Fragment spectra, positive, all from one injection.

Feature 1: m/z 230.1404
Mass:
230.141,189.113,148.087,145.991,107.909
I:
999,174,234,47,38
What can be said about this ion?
Ion formula probably C12H16N5+. This scan alone may not settle the call. Estimated probability 0.89. Retention 205 s.
Peaks:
148.087: C8H10N3+ loss of C4H6N2
189.113: C10H13N4+ loss of C2H3N
230.141: C12H16N5+ precursor

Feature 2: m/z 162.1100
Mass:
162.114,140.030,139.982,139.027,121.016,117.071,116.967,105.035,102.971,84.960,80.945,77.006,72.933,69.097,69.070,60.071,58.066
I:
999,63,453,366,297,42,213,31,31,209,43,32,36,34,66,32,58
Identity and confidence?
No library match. Formula: undetermined. Retention 206 s.

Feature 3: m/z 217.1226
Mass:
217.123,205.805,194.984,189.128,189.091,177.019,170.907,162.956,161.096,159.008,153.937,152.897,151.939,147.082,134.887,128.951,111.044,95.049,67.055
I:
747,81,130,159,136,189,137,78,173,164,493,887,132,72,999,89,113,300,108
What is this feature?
The ion is C14H17O2+. This scan alone may not settle the call. Retention 230 s.

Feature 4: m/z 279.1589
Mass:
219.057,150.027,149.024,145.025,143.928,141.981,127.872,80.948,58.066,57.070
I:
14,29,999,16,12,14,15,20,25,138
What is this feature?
[M+H]+ of C16H22O4; a weak lead is Dibutyl phthalate, CCCCOC(=O)c1ccccc1C(=O)OCCCC or something close to it. Likely class: Benzene and substituted derivatives. Estimated probability 0.55. Retention 283 s.
Candidates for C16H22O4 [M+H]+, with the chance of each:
Dibutyl phthalate, CCCCOC(=O)c1ccccc1C(=O)OCCCC (0.55)
Diisobutyl phthalate, CC(C)COC(=O)c1ccccc1C(=O)OCC(C)C (0.11)
other (0.34)
Peaks:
57.070: C4H9+
149.024: C8H5O3+ loss of C8H18O

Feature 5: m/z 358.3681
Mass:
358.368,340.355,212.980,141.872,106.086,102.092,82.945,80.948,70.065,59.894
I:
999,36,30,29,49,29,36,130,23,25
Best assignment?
Ion formula probably C22H48NO2+. Retention 299 s.

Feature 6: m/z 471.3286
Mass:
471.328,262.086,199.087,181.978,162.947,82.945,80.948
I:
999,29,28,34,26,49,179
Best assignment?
Ion formula probably C24H48NaO7+. Another ion of the same compound would help confirm this. Retention 332 s.

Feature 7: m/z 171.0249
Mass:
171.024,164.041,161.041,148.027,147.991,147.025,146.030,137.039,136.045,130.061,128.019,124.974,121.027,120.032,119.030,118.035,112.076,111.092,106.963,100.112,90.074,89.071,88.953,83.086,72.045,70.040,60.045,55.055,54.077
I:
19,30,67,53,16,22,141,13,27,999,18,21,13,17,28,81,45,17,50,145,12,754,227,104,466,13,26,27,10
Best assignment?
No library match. Formula: undetermined. Retention 408 s.

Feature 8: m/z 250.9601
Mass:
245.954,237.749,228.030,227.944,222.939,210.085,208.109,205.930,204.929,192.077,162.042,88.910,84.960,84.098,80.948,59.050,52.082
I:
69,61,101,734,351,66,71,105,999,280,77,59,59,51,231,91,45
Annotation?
Likely inorganic or metal-containing ion. Estimated probability 0.80. Retention 417 s.

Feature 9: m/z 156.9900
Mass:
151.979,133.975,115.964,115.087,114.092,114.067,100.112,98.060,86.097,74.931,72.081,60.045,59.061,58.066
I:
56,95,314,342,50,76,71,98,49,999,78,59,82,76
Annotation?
Likely inorganic or metal-containing ion. This scan alone may not settle the call. Estimated probability 0.62. Retention 425 s.

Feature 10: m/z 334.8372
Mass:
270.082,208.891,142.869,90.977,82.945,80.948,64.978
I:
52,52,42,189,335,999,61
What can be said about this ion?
Likely inorganic or metal-containing ion. Estimated probability 0.80. Retention 469 s.

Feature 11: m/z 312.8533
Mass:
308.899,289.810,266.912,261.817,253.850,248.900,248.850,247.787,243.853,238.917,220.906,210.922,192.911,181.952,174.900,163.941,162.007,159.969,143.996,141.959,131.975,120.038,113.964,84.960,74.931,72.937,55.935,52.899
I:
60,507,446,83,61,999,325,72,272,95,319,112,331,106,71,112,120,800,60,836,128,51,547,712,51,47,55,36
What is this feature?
Likely inorganic or metal-containing ion. Estimated probability 0.80. Retention 513 s.

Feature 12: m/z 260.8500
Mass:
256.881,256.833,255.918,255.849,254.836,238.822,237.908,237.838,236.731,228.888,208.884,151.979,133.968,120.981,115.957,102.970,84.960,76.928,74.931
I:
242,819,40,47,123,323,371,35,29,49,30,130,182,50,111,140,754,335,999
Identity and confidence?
Likely inorganic or metal-containing ion. Estimated probability 0.80. Retention 517 s.

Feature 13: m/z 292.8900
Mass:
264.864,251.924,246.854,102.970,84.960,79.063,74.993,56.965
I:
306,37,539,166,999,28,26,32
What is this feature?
Likely inorganic or metal-containing ion. Estimated probability 0.80. Retention 527 s.

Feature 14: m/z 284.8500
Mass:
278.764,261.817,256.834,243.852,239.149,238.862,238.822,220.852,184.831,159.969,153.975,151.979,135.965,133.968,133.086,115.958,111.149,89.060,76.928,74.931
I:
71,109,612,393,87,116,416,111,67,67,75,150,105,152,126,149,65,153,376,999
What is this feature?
Likely inorganic or metal-containing ion. Estimated probability 0.80. Retention 544 s.

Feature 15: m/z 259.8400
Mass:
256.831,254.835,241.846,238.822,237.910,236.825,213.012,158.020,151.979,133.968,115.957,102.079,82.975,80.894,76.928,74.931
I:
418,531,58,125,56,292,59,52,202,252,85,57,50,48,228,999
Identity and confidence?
Likely inorganic or metal-containing ion. Estimated probability 0.80. Retention 552 s.

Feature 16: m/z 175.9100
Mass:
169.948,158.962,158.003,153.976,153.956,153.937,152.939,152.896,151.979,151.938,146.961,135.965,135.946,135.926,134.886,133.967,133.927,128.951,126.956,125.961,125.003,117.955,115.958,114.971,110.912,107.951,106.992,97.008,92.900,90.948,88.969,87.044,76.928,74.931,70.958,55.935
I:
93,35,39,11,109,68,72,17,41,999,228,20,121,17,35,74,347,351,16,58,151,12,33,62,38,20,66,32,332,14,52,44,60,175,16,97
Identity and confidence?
Likely inorganic or metal-containing ion. Estimated probability 0.80. Retention 563 s.

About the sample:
Source given for the study: environmental samples
Instrument: Q Exactive
Study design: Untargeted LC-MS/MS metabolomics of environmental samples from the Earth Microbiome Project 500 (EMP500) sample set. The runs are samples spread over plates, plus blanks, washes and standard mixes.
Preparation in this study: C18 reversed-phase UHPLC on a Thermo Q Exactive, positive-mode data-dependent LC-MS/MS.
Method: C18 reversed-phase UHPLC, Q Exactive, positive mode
Dataset: EMP 500 Metabolomics
